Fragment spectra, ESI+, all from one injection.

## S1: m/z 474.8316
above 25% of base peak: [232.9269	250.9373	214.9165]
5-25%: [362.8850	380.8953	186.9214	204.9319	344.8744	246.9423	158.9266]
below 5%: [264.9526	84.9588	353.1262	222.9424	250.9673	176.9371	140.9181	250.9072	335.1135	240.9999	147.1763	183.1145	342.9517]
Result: Likely inorganic or metal-containing ion. (p = 0.80). Retention time: 17.4 min.

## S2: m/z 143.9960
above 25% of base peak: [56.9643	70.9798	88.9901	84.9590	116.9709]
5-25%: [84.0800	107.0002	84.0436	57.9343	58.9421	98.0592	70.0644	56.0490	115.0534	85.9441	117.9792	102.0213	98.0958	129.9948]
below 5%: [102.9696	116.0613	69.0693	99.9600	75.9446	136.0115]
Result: No annotation. Retention time: 17.4 min.

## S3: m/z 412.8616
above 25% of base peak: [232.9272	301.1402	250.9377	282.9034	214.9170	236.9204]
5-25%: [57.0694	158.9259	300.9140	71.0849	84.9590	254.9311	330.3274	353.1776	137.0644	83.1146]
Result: Likely inorganic or metal-containing ion. (p = 0.65). Retention time: 17.4 min.

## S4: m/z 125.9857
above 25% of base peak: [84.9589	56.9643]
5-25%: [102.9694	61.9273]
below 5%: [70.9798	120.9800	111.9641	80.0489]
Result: Likely calcium adduct ion: CaC3H4NO2+. (p = 0.65). Retention time: 17.5 min.

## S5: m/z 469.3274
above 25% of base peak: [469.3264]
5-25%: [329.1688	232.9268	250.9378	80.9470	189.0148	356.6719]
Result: Likely formula C28H46O4 ([M+Na]+, ion C28H46NaO4+). Retention time: 17.5 min.

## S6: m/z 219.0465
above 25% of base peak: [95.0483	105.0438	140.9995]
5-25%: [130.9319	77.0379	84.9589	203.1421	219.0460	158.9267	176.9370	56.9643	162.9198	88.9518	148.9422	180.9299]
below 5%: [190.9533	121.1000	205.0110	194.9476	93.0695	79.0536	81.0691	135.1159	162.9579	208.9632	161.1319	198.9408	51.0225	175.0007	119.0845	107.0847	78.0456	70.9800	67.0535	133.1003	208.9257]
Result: Tentatively Diphenylsulfone, O=S(=O)(c1ccccc1)c1ccccc1 (C12H10O2S, [M+H]+). This spectrum alone may not be enough to confirm it. (p = 0.60). Retention time: 17.5 min.
Annotated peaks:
m/z 77.0379 C6H5+
m/z 95.0483 C6H7O+
m/z 140.9995 C6H5O2S+ (C6H6 lost)
m/z 219.0460 C12H11O2S+ (precursor)
Ranked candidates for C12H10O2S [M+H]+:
Diphenylsulfone, O=S(=O)(c1ccccc1)c1ccccc1 (0.60)
none of these (0.40)

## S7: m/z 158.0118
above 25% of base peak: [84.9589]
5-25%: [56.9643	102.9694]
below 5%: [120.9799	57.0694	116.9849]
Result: Likely calcium adduct ion: CaC4H8NO3+. (p = 0.67). Retention time: 17.5 min.

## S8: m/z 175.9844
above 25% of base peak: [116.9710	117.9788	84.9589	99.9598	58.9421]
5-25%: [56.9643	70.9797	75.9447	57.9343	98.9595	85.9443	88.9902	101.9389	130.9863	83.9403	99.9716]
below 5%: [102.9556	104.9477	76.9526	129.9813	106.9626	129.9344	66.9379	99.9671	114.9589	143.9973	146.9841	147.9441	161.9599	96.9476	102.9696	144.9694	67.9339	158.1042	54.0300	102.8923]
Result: Likely inorganic or metal-containing ion. (p = 0.80). Retention time: 17.6 min.

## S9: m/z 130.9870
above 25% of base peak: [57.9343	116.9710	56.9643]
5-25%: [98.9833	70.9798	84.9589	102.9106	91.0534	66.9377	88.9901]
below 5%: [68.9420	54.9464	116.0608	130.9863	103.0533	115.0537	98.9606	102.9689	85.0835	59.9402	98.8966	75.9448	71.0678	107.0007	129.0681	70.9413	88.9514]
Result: Likely inorganic or metal-containing ion. (p = 0.80). Retention time: 17.6 min.

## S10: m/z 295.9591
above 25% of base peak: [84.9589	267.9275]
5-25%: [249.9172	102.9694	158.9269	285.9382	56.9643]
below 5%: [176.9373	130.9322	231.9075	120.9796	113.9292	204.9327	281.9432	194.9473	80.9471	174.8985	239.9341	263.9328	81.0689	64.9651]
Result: Likely inorganic or metal-containing ion. (p = 0.65). Retention time: 17.6 min.

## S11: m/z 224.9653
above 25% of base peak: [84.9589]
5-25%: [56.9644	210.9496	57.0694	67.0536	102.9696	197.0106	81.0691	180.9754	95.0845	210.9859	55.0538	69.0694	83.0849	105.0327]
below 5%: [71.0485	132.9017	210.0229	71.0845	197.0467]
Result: Not annotated. Retention time: 17.6 min.

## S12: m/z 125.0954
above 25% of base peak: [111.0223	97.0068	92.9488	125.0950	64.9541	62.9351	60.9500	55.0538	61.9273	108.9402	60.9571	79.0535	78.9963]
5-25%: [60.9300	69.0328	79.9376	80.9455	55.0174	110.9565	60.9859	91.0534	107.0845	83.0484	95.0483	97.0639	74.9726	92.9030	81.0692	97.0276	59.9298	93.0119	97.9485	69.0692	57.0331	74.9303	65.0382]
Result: Likely formula C8H12O ([M+H]+, ion C8H13O+). Some main peaks are unassigned, so the spectrum may be mixed. Retention time: 17.6 min.

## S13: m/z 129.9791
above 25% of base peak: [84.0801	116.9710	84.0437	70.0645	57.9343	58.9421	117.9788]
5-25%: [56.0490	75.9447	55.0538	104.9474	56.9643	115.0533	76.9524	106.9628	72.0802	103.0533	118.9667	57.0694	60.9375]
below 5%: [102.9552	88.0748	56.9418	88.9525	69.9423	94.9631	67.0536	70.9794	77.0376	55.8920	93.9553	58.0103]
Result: Likely nickel adduct ion: NiC3H6NO+. (p = 0.87). Retention time: 17.6 min.

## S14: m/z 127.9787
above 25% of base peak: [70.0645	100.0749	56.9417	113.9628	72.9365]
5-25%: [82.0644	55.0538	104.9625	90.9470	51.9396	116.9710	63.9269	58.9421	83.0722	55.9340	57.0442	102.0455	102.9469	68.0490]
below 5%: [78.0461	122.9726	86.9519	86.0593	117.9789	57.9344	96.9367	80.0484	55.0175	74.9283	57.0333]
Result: Not annotated. Retention time: 17.7 min.

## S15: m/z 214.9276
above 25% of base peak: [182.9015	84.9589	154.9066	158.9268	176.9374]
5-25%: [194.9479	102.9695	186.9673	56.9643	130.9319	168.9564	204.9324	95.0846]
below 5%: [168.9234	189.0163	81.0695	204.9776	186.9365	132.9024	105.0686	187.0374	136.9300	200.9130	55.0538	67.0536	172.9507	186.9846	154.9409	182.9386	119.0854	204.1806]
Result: Likely inorganic or metal-containing ion. (p = 0.80). Retention time: 17.7 min.

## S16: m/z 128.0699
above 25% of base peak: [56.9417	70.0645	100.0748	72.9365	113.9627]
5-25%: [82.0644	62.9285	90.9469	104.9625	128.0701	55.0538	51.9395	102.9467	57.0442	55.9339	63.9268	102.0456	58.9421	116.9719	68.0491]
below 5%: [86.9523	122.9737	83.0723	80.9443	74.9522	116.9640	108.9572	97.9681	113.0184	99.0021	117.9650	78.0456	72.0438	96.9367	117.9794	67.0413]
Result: Precursor loses CO to 100.0748, CH2O2 to 82.0644. By mass alone: 82.0644 C5H8N+, 70.0645 C4H8N+, 68.0491 C4H6N+, 57.0442 C2H5N2+, 55.0538 C4H7+. Retention time: 17.8 min.

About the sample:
MS platform: Orbitrap Fusion Lumos
Method: C18 HSS T3, positive mode
Run type: blank
Study: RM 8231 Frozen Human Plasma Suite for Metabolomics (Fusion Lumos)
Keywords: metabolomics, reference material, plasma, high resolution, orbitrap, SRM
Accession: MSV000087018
